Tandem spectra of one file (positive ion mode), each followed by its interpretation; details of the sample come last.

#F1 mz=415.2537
m/z 57.0701; 52 "C4H9+" | 71.0851; 87 "C5H11+" | 85.1007; 60 "C6H13+" | 87.0437; 41 "C4H7O2+" | 89.0592; 999 "C4H9O2+" | 90.0625; 85 | 107.0698; 76 "C4H11O3+" | 124.9993; 133 | 130.0861; 45 | 133.0854; 824 | 134.0889; 154 | 135.0897; 95 | 169.0252; 82 | 177.1115; 90 | 231.0623; 232 | 232.0655; 230 | 233.0668; 359 | 415.2588; 275
What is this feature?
Likely Nonaethylene glycol, OCCOCCOCCOCCOCCOCCOCCOCCOCCO (C18H38O10, [M+H]+). Likely class: Organooxygen compounds. A better scan would help confirm this. (p = 0.86). Elutes at 561 s.
Chance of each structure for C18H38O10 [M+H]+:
  Nonaethylene glycol, OCCOCCOCCOCCOCCOCCOCCOCCOCCO: 0.86
  none of these: 0.14

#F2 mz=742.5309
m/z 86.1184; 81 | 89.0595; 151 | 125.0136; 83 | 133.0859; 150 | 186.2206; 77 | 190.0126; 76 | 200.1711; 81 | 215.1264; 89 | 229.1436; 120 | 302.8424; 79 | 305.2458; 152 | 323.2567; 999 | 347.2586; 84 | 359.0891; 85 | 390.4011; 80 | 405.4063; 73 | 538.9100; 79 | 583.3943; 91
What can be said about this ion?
Small ions: 89.0595 C4H9O2+. Elutes at 549 s.

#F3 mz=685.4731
m/z 89.0590; 105 "C4H9O2+" | 133.0851; 88 | 227.1994; 999 "C14H27O2+" | 359.2355; 62 "C26H31O+" | 605.4092; 32
What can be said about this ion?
Likely CCCCCCCCCCCC(=O)OCCOCCOCCOCCOCCOCCOCCOCCOCCOCCOCCO or a close isomer (C34H68O13, [M+H]+). (p = 0.73). Elutes at 596 s.
Chance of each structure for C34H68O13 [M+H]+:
  CCCCCCCCCCCC(=O)OCCOCCOCCOCCOCCOCCOCCOCCOCCOCCOCCO: 0.73
  none of these: 0.27

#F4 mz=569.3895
m/z 89.0591; 105 "C4H9O2+" | 101.0591; 35 | 133.0853; 75 | 199.1684; 999 "C12H23O2+" | 227.1996; 583 "C14H27O2+"
Best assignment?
Tentatively CCCCCCCCCC(=O)OCCOCCOCCOCCOCCOCCOCCOCCOCCO or a related isomer (C28H56O11, [M+H]+). (p = 0.51). Elutes at 546 s.
Chance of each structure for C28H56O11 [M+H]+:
  CCCCCCCCCC(=O)OCCOCCOCCOCCOCCOCCOCCOCCOCCO: 0.36
  none of these: 0.64

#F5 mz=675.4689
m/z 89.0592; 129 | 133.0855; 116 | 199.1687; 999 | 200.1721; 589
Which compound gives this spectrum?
Small ions: 89.0592 C4H9O2+. Elutes at 544 s.

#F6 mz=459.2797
m/z 71.0850; 71 "C5H11+" | 85.1005; 66 "C6H13+" | 87.0435; 58 "C4H7O2+" | 89.0592; 999 "C4H9O2+" | 90.0624; 48 | 107.0698; 89 "C4H11O3+" | 124.9993; 197 | 127.0032; 71 | 130.0860; 39 | 133.0853; 796 | 134.0888; 47 | 169.0253; 138 | 171.0298; 59 | 177.1115; 150 | 233.0674; 37 | 275.0883; 122 | 276.0916; 159 | 277.0927; 240
What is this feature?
Likely decaethylene glycol, OCCOCCOCCOCCOCCOCCOCCOCCOCCOCCO or a close isomer (C20H42O11, [M+H]+). Likely class: Organooxygen compounds. (p = 0.85). Elutes at 557 s.
Chance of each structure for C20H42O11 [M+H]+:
  decaethylene glycol, OCCOCCOCCOCCOCCOCCOCCOCCOCCOCCO: 0.40
  none of these: 0.60

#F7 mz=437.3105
m/z 89.0592; 45 "C4H9O2+" | 101.0592; 47 "C5H9O2+" | 199.1687; 999 "C12H23O2+" | 200.1720; 115 | 213.1842; 131 "C13H25O2+"
Best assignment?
Tentatively CCCCCCCCCC(=O)OCCOCCOCCOCCOCCOCCO (C22H44O8, [M+H]+). Likely class: Fatty Acyls. (p = 0.55). Elutes at 537 s.
Chance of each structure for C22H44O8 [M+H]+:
  CCCCCCCCCC(=O)OCCOCCOCCOCCOCCOCCO: 0.55
  none of these: 0.45

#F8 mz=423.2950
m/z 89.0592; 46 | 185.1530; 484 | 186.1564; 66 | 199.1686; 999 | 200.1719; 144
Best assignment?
Ranked ion formulas (unconfirmed): C21H43O8+ (79% of fragment height). If right, neutral C21H42O8, [M+H]+. Under C21H43O8+: fragments: 199.1686 C12H23O2+, 185.1530 C11H21O2+, 89.0592 C4H9O2+. Elutes at 521 s.

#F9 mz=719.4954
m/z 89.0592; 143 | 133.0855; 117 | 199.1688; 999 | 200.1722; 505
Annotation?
Small ions: 89.0592 C4H9O2+. Elutes at 545 s.

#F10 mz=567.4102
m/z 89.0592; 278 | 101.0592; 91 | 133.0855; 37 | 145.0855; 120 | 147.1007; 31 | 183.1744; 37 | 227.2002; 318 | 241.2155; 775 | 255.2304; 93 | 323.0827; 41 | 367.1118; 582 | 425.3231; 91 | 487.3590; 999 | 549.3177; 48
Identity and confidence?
Ion formula probably C29H59O10+. Elutes at 598 s.

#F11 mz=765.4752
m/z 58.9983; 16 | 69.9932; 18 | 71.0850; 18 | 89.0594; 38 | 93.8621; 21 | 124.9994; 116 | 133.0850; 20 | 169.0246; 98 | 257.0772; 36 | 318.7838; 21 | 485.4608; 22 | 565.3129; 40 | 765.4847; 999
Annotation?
Small ions: 89.0594 C4H9O2+, 71.0850 C5H11+. Elutes at 593 s.

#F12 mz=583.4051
m/z 89.0592; 129 "C4H9O2+" | 133.0853; 128 | 213.1840; 511 "C13H25O2+" | 227.1997; 999 "C14H27O2+" | 503.3320; 37
Annotation?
Likely formula C29H58O11 ([M+H]+, ion C29H59O11+). (p = 0.78). Elutes at 567 s.
Chance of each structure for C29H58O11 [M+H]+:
  CCCCCCCCCCCC(=O)OCCOCCOCCOCC(O)COCCOCCOCCOCCO (in silico): 0.13
  CCCCCCCCCCCC(=O)OCCOC(COCCOCCO)COCCOCCOCCOCCO (in silico): 0.04
  none of these: 0.83

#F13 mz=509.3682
m/z 71.0851; 37 | 85.1007; 35 | 89.0592; 125 "C4H9O2+" | 133.0854; 110 | 227.1998; 999 "C14H27O2+" | 228.2030; 44
Best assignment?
Tentatively CCCCCCCCCCCC(=O)OCCOCCOCCOCCOCCOCCOCCO or a related isomer (C26H52O9, [M+H]+). (p = 0.60). Elutes at 598 s.
Chance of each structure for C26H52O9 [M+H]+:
  CCCCCCCCCCCC(=O)OCCOCCOCCOCCOCCOCCOCCO: 0.60
  none of these: 0.40

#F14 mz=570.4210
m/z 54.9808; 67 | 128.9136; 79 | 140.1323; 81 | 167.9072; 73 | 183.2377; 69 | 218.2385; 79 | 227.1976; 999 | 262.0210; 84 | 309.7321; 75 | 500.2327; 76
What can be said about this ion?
Likely formula C28H56O10 ([M+NH4]+, ion C28H60NO10+). Some main peaks are unassigned, so the spectrum may be mixed. Elutes at 586 s.

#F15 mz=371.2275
m/z 87.0436; 37 | 89.0592; 999 "C4H9O2+" | 90.0624; 32 | 107.0698; 80 "C4H11O3+" | 130.0858; 48 | 133.0854; 850 | 134.0887; 38 | 177.1116; 142 | 215.1271; 49
Best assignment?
Tentatively Octaethylene glycol, OCCOCCOCCOCCOCCOCCOCCOCCO (C16H34O9, [M+H]+). Likely class: Organooxygen compounds. (p = 0.57). Elutes at 529 s.
Chance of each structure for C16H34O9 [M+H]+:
  Octaethylene glycol, OCCOCCOCCOCCOCCOCCOCCOCCO: 0.57
  none of these: 0.43

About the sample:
Source given for the study: environmental samples
MS platform: LTQ Orbitrap Elite
Study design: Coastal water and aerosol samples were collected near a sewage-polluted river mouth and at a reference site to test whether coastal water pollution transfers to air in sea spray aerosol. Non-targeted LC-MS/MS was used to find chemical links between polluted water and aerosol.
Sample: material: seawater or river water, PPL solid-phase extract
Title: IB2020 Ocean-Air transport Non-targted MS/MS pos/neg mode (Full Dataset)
